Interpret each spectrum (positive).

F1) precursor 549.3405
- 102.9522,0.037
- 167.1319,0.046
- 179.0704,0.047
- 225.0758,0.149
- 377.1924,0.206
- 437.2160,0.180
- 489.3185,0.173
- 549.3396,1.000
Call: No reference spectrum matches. No formula scored well. Precursor loses C2H4O2 to 489.3185. Retention time: 10.3 min.

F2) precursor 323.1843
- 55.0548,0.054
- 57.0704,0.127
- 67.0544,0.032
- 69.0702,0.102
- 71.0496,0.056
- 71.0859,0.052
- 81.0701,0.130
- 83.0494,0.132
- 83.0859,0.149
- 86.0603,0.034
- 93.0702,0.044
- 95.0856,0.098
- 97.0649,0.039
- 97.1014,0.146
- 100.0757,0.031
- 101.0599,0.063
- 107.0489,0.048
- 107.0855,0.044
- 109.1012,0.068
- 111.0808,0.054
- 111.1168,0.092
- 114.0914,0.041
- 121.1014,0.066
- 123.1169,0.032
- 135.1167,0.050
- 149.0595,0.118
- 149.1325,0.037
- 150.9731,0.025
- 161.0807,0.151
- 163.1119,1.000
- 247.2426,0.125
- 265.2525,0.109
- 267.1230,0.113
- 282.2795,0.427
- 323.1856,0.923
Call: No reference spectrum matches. No formula scored well. Low-mass fragments fit 163.1119 C11H15O+, 121.1014 C9H13+, 111.1168 C8H15+, 111.0808 C7H11O+, 109.1012 C8H13+, 101.0599 C5H9O2+, 97.1014 C7H13+, 95.0856 C7H11+, 83.0859 C6H11+, 83.0494 C5H7O+, 81.0701 C6H9+, 71.0859 C5H11+, 71.0496 C4H7O+, 69.0702 C5H9+, 57.0704 C4H9+, 55.0548 C4H7+. Retention time: 10.2 min.

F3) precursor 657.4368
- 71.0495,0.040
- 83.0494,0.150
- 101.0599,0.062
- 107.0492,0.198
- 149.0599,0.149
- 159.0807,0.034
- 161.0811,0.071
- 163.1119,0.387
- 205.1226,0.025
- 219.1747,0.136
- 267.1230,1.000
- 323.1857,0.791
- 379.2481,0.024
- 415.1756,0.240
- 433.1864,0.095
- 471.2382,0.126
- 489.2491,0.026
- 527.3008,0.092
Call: [M+H]+ of C39H60O8; best candidate, uncertain: CC(C)(C)c1cc(CCC(=O)OCC(CO)(CO)COC(=O)CCc2cc(C(C)(C)C)c(O)c(C(C)(C)C)c2)cc(C(C)(C)C)c1O. Class: Benzene and substituted derivatives. Retention time: 10.1 min.
Structure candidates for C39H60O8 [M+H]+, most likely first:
CC(C)(C)c1cc(CCC(=O)OCC(CO)(CO)COC(=O)CCc2cc(C(C)(C)C)c(O)c(C(C)(C)C)c2)cc(C(C)(C)C)c1O, p=0.62
CC(C)(C)c1cc(CCC(=O)OCC(C)(COC(=O)CCc2cc(C(C)(C)C)c(O)c(C(C)(C)C)c2)C(O)O)cc(C(C)(C)C)c1O, p=0.07
not listed, p=0.31
Peaks:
m/z 527.3008 C31H43O7+
m/z 471.2382 C27H35O7+
m/z 433.1864 C23H29O8+
m/z 415.1756 C23H27O7+
m/z 323.1857 C18H27O5+
m/z 267.1230 C14H19O5+
m/z 219.1747 C15H23O+
m/z 163.1119 C11H15O+
m/z 161.0811 C7H13O4+
m/z 149.0599 C9H9O2+
m/z 107.0492 C7H7O+
m/z 101.0599 C5H9O2+
m/z 83.0494 C5H7O+
m/z 71.0495 C4H7O+

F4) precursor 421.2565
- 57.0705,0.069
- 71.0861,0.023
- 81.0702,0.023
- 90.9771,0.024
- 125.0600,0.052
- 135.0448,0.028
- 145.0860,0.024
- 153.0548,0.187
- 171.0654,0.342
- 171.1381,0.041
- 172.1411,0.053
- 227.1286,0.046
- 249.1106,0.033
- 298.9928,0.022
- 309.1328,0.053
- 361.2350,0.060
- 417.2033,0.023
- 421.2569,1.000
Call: Ion C22H38NaO6+, likely [M+Na]+ of C22H38O6; structure open. Retention time: 10.2 min.
Peaks:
m/z 421.2569 C22H38NaO6+ precursor
m/z 361.2350 C20H34NaO4+
m/z 249.1106 C12H18NaO4+
m/z 227.1286 C12H19O4+
m/z 171.1381 C10H19O2+
m/z 171.0654 C8H11O4+
m/z 153.0548 C8H9O3+
m/z 145.0860 C7H13O3+
m/z 135.0448 C8H7O2+
m/z 125.0600 C7H9O2+
m/z 81.0702 C6H9+
m/z 71.0861 C5H11+
m/z 57.0705 C4H9+

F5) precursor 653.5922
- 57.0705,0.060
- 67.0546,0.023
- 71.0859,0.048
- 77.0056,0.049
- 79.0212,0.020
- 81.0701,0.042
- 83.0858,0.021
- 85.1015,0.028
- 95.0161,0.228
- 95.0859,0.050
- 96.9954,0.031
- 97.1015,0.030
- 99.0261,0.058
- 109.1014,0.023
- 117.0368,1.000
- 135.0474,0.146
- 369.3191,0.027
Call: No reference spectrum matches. Tentative formulas, best first: C41H81O3S+, score 0.09. Low-mass fragments fit 95.0859 C7H11+, 57.0705 C4H9+. Retention time: 10.4 min.

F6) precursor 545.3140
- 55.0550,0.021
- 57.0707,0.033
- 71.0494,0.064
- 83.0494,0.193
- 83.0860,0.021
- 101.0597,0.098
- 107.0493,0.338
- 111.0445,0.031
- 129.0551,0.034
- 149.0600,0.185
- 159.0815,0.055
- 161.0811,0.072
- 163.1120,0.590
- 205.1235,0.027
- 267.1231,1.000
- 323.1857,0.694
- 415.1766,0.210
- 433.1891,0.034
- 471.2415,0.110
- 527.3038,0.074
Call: Likely CC(C)(C)c1cc(CCC(=O)OCC(CO)(CO)COC(=O)CCc2ccc(O)c(C(C)(C)C)c2)ccc1O (C31H44O8, [M+H]+). Retention time: 10.2 min.
Structure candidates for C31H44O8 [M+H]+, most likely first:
CC(C)(C)c1cc(CCC(=O)OCC(CO)(CO)COC(=O)CCc2ccc(O)c(C(C)(C)C)c2)ccc1O, p=0.72
not listed, p=0.28
Peaks:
m/z 415.1766 C23H27O7+
m/z 323.1857 C18H27O5+ (*CC(CO)(CO)COC(=O)CCc1ccc(O)c(C(C)(C)C)c1)
m/z 267.1231 C14H19O5+
m/z 163.1120 C11H15O+ (*Cc1ccc(O)c(C(C)(C)C)c1)
m/z 161.0811 C7H13O4+
m/z 159.0815 C11H11O+
m/z 149.0600 C9H9O2+
m/z 107.0493 C7H7O+ hydroxybenzyl
m/z 101.0597 C5H9O2+
m/z 83.0494 C5H7O+
m/z 71.0494 C4H7O+

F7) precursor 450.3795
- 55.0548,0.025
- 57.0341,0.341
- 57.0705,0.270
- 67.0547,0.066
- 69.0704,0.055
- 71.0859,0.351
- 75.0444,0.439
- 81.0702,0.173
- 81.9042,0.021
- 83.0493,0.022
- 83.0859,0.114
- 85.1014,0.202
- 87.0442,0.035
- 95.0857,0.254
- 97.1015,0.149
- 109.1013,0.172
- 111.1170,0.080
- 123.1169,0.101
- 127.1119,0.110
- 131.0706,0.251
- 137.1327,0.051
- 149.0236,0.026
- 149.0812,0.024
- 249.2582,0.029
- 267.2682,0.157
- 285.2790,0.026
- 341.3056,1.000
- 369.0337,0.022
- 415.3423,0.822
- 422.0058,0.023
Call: Tentatively 3-(2,3-Dihydroxypropoxy)-2-hydroxypropyl stearate, CCCCCCCCCCCCCCCCCC(=O)OCC(O)COCC(O)CO or a related isomer (C24H48O6, [M+NH4]+). Retention time: 10.2 min.
Structure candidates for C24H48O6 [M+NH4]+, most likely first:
3-(2,3-Dihydroxypropoxy)-2-hydroxypropyl stearate, CCCCCCCCCCCCCCCCCC(=O)OCC(O)COCC(O)CO, p=0.54
CCCCCCCCCCCCCCCCCC(=O)OC(CO)COCC(O)CO, p=0.09
CC(C)CCCCCCCCCCCCCCC(=O)OCC(O)COCC(O)CO, p=0.05
[2-(2,3-dihydroxypropoxy)-3-hydroxypropyl] octadecanoate, CCCCCCCCCCCCCCCCCC(=O)OCC(CO)OCC(O)CO, p=0.03
not listed, p=0.29
Peaks:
m/z 415.3423 C24H47O5+
m/z 341.3056 C21H41O3+
m/z 137.1327 C10H17+
m/z 131.0706 C6H11O3+
m/z 127.1119 C8H15O+
m/z 123.1169 C9H15+
m/z 111.1170 C8H15+
m/z 109.1013 C8H13+
m/z 97.1015 C7H13+
m/z 95.0857 C7H11+
m/z 85.1014 C6H13+
m/z 83.0859 C6H11+
m/z 81.0702 C6H9+
m/z 75.0444 C3H7O2+
m/z 71.0859 C5H11+
m/z 69.0704 C5H9+
m/z 67.0547 C5H7+
m/z 57.0705 C4H9+
m/z 57.0341 C3H5O+

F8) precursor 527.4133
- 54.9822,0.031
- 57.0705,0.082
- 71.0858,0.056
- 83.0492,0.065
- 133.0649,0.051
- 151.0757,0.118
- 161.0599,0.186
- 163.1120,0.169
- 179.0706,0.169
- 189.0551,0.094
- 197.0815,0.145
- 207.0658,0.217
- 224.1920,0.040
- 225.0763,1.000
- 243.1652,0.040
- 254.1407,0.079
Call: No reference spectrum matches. No formula scored well. Low-mass fragments fit 163.1120 C11H15O+, 151.0757 C9H11O2+, 83.0492 C5H7O+, 71.0858 C5H11+, 57.0705 C4H9+. Retention time: 10.3 min.

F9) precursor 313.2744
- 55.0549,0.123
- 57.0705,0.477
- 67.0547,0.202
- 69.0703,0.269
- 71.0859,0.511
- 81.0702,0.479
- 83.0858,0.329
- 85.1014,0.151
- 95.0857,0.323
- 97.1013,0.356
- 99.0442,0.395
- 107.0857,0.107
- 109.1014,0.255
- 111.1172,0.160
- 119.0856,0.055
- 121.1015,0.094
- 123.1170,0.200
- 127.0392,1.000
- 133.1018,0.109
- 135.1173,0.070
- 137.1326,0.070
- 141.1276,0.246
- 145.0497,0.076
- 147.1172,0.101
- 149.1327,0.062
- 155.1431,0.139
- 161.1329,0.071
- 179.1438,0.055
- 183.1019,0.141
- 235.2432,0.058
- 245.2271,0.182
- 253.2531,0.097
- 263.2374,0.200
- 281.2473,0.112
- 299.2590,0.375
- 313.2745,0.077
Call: The ion is C19H37O3+. Retention time: 10.2 min.
Peaks:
m/z 313.2745 C19H37O3+ precursor
m/z 299.2590 C18H35O3+
m/z 281.2473 C18H33O2+
m/z 263.2374 C18H31O+
m/z 253.2531 C17H33O+
m/z 245.2271 C18H29+
m/z 235.2432 C17H31+
m/z 161.1329 C12H17+
m/z 155.1431 C10H19O+
m/z 149.1327 C11H17+
m/z 147.1172 C11H15+
m/z 141.1276 C9H17O+
m/z 137.1326 C10H17+
m/z 135.1173 C10H15+
m/z 133.1018 C10H13+
m/z 123.1170 C9H15+
m/z 121.1015 C9H13+
m/z 119.0856 C9H11+
m/z 111.1172 C8H15+
m/z 109.1014 C8H13+
m/z 107.0857 C8H11+
m/z 99.0442 C5H7O2+
m/z 97.1013 C7H13+
m/z 95.0857 C7H11+
m/z 85.1014 C6H13+
m/z 83.0858 C6H11+
m/z 81.0702 C6H9+
m/z 71.0859 C5H11+
m/z 69.0703 C5H9+
m/z 67.0547 C5H7+
m/z 57.0705 C4H9+
m/z 55.0549 C4H7+

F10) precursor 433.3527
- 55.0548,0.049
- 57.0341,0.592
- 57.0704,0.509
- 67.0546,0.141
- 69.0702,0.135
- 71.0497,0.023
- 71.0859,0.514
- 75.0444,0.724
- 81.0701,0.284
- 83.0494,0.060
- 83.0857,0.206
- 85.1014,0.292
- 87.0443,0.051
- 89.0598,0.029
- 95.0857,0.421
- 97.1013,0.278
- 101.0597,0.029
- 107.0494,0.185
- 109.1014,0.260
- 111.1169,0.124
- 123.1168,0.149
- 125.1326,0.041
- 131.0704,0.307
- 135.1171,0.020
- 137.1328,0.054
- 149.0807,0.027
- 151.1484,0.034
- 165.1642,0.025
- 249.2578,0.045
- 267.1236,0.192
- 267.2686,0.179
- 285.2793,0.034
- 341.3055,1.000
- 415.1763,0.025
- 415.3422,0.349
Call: Tentatively 3-(2,3-Dihydroxypropoxy)-2-hydroxypropyl stearate, CCCCCCCCCCCCCCCCCC(=O)OCC(O)COCC(O)CO or a related isomer (C24H48O6, [M+H]+). Class: Glycerolipids. Retention time: 10.2 min.
Structure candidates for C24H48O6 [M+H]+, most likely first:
3-(2,3-Dihydroxypropoxy)-2-hydroxypropyl stearate, CCCCCCCCCCCCCCCCCC(=O)OCC(O)COCC(O)CO, p=0.59
[2-(2,3-dihydroxypropoxy)-3-hydroxypropyl] octadecanoate, CCCCCCCCCCCCCCCCCC(=O)OCC(CO)OCC(O)CO, p=0.07
CCCCCCCCCCCCCCCCCC(=O)OC(CO)COCC(O)CO, p=0.06
CC(C)CCCCCCCCCCCCCCC(=O)OCC(O)COCC(O)CO, p=0.03
not listed, p=0.25
Peaks:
m/z 415.3422 C24H47O5+
m/z 341.3055 C21H41O3+
m/z 267.2686 C18H35O+
m/z 137.1328 C10H17+
m/z 131.0704 C6H11O3+
m/z 125.1326 C9H17+
m/z 123.1168 C9H15+
m/z 111.1169 C8H15+
m/z 109.1014 C8H13+
m/z 107.0494 C7H7O+
m/z 97.1013 C7H13+
m/z 95.0857 C7H11+
m/z 87.0443 C4H7O2+
m/z 85.1014 C6H13+
m/z 83.0857 C6H11+
m/z 83.0494 C5H7O+
m/z 81.0701 C6H9+
m/z 75.0444 C3H7O2+
m/z 71.0859 C5H11+
m/z 69.0702 C5H9+
m/z 67.0546 C5H7+
m/z 57.0704 C4H9+
m/z 57.0341 C3H5O+
m/z 55.0548 C4H7+

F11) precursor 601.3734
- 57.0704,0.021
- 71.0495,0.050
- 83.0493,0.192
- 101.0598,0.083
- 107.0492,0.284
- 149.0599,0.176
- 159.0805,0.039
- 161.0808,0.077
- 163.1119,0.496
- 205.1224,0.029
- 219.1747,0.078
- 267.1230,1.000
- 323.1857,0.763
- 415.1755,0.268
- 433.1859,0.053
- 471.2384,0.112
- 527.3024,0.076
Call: Tentative composition C35H53O8+. Retention time: 10.1 min.
Structure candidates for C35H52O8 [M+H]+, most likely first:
CC(C)(C)c1cc(CCC(=O)OCC(CO)(CO)COC(=O)CCc2cc(C(C)(C)C)c(O)c(C(C)(C)C)c2)ccc1O (in silico), p=0.16
not listed, p=0.84
Peaks:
m/z 527.3024 C31H43O7+
m/z 471.2384 C27H35O7+
m/z 433.1859 C23H29O8+
m/z 415.1755 C23H27O7+
m/z 323.1857 C18H27O5+
m/z 267.1230 C14H19O5+
m/z 219.1747 C15H23O+
m/z 163.1119 C11H15O+
m/z 161.0808 C7H13O4+
m/z 149.0599 C9H9O2+
m/z 107.0492 C7H7O+
m/z 101.0598 C5H9O2+
m/z 83.0493 C5H7O+
m/z 71.0495 C4H7O+

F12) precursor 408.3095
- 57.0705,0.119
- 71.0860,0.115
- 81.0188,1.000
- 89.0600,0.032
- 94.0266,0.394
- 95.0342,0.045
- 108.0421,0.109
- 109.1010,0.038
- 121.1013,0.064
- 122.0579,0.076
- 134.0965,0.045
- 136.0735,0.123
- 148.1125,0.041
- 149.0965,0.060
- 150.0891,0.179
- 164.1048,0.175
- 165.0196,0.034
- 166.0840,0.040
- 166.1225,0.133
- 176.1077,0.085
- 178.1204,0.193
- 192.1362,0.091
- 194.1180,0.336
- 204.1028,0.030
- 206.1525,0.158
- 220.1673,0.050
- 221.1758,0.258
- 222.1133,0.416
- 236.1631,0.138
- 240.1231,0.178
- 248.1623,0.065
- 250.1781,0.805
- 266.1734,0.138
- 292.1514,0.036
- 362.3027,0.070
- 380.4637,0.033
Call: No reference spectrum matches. No formula scored well. Low-mass fragments fit 166.1225 C10H16NO+, 149.0965 C10H13O+, 121.1013 C9H13+, 71.0860 C5H11+, 57.0705 C4H9+. Retention time: 10.3 min.

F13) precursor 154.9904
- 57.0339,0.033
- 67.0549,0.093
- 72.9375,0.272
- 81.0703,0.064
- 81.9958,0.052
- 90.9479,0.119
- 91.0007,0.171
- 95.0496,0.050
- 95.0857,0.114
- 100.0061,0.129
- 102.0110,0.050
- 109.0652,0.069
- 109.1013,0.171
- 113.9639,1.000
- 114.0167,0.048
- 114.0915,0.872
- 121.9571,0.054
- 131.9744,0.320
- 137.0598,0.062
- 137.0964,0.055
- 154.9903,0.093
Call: Probably not a sample metabolite as such: iron adduct ion, FeC4H7N2O+. Retention time: 10.2 min.

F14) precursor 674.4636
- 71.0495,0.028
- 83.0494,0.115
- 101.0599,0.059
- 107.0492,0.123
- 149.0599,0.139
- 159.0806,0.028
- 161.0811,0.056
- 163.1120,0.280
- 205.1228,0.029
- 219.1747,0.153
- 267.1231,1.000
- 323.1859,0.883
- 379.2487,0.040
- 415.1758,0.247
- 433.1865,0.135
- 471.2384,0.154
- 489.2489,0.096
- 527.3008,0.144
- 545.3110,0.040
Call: Likely CC(C)(C)c1cc(CCC(=O)OCC(CO)(CO)COC(=O)CCc2cc(C(C)(C)C)c(O)c(C(C)(C)C)c2)cc(C(C)(C)C)c1O (C39H60O8, [M+NH4]+). Class: Benzene and substituted derivatives. Retention time: 10.1 min.
Structure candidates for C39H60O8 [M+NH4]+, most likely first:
CC(C)(C)c1cc(CCC(=O)OCC(CO)(CO)COC(=O)CCc2cc(C(C)(C)C)c(O)c(C(C)(C)C)c2)cc(C(C)(C)C)c1O, p=0.77
not listed, p=0.23
Peaks:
m/z 489.2489 C27H37O8+
m/z 433.1865 C23H29O8+
m/z 323.1859 C18H27O5+
m/z 267.1231 C14H19O5+
m/z 219.1747 C15H23O+ (*Cc1cc(C(C)(C)C)c(O)c(C(C)(C)C)c1)
m/z 163.1120 C11H15O+
m/z 161.0811 C7H13O4+
m/z 149.0599 C9H9O2+
m/z 107.0492 C7H7O+ hydroxybenzyl
m/z 101.0599 C5H9O2+
m/z 83.0494 C5H7O+

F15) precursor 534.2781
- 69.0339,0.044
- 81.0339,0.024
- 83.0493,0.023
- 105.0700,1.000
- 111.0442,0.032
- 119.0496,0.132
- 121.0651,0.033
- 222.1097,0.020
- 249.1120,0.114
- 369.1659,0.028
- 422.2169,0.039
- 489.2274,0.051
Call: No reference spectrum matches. No formula scored well. Low-mass fragments fit 105.0700 C8H9+. Retention time: 10.1 min.

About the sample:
Source: Mus musculus
Instrument: Q Exactive
Preparation in this study: Microflow LC on a Q Exactive.
Study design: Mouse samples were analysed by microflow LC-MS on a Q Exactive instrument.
Method: microflow LC, Q Exactive
Project: 07192021 samples QE data
